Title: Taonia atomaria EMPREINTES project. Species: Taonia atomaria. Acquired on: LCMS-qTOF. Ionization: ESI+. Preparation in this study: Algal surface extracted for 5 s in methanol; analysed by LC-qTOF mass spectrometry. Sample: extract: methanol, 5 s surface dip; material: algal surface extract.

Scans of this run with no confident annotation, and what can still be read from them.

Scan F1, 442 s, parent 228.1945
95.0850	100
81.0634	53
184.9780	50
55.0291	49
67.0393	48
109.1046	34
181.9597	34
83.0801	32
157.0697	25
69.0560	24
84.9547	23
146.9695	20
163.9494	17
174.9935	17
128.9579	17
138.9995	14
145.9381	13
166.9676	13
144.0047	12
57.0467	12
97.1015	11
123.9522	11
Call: Composition C13H26NO2+; not identified further. Much of the strong signal is not assigned to this ion.

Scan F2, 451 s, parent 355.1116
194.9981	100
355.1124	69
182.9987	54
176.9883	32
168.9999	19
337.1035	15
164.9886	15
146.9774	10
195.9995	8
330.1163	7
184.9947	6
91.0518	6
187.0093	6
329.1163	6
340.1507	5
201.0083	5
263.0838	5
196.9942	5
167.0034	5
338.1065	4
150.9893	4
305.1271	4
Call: Tentative composition C18H20NaO6+. A better scan would help confirm this. Much of the strong signal is not assigned to this ion.

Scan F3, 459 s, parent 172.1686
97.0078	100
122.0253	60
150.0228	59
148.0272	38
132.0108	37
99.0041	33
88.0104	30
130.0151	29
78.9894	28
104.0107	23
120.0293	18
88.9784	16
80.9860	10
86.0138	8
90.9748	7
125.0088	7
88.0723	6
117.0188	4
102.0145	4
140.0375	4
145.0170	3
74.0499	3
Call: Tentative composition C10H22NO+. Much of the strong signal is not assigned to this ion.

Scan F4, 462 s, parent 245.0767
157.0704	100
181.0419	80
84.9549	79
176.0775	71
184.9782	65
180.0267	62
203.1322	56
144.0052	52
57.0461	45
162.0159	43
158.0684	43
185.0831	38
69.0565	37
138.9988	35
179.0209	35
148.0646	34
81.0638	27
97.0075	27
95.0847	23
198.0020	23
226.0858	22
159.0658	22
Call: Tentative composition C12H14NaO4+. A better scan would help confirm this. Much of the strong signal is not assigned to this ion.

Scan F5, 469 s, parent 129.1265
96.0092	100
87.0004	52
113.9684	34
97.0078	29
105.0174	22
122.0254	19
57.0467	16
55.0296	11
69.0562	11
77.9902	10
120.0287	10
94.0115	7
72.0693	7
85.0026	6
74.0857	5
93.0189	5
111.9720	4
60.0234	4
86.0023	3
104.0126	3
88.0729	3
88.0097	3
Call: Tentative composition C8H17O+. Another ion of the same compound would help confirm this. Much of the strong signal is not assigned to this ion.

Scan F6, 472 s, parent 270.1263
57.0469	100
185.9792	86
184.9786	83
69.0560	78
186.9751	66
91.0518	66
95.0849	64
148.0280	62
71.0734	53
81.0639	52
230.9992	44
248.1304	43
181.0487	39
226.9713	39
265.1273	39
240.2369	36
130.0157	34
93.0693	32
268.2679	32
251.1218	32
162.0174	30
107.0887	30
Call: Formula: undetermined. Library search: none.

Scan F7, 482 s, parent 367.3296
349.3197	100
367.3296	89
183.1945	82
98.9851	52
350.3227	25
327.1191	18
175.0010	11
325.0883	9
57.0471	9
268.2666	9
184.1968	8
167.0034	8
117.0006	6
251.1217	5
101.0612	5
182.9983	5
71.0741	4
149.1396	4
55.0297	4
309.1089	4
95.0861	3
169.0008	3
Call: Tentative composition C22H43N2O2+.

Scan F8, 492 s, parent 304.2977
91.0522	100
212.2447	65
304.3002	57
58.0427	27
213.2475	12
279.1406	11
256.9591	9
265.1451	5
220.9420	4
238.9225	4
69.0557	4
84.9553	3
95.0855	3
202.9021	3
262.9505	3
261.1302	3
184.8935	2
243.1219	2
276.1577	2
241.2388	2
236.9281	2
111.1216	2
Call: Composition C21H38N+; not identified further. A better scan would help confirm this. Much of the strong signal is not assigned to this ion.
